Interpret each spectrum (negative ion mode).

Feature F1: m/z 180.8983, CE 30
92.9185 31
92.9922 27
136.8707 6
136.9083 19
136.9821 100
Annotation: Likely inorganic or metal-containing ion. This scan alone may not settle the call. The spectrum may be mixed. Elutes at 11.5 min.

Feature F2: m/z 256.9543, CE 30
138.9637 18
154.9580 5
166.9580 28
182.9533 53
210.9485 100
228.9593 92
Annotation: Likely inorganic or metal-containing ion. Elutes at 11.5 min.

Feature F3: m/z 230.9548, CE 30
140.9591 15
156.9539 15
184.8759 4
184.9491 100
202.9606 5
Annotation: Likely inorganic or metal-containing ion. Elutes at 11.5 min.

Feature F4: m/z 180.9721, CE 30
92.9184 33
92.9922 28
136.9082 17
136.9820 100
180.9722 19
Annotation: Likely inorganic or metal-containing ion. This scan alone may not settle the call. Elutes at 11.5 min.

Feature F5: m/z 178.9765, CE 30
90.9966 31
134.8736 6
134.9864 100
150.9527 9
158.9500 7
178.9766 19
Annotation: Likely inorganic or metal-containing ion. Elutes at 11.5 min.

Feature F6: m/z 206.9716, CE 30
118.9916 46 C2F5- loss of C2O4
162.9814 100 C3F5O2- loss of CO2
206.9715 25 C4F5O4- (precursor)
Annotation: Ion formula probably C4F5O4-. Elutes at 11.5 min.
Candidates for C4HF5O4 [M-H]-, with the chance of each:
- 0.30 2,2,3,3-tetrafluoro-4-fluorooxy-4-oxobutanoic acid, O=C(O)C(F)(F)C(F)(F)C(=O)OF
- 0.03 O=C(O)OC(=O)C(F)(F)C(F)(F)F (in silico)
- 0.67 something else

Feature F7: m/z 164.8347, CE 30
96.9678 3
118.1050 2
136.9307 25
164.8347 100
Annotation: Likely inorganic or metal-containing ion. This scan alone may not settle the call. Elutes at 11.5 min.

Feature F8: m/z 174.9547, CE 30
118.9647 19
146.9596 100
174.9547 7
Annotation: Reads as calcium adduct ion (CaC3H3O6-). Elutes at 11.5 min.

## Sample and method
Species: Homo sapiens
Acquired on: Thermo Q Exactive Plus Orbitrap
Time: time point 18
Method: HILIC, negative mode
Material: jejunum lumen supernatant
Sample: factor: Time point 18
Project: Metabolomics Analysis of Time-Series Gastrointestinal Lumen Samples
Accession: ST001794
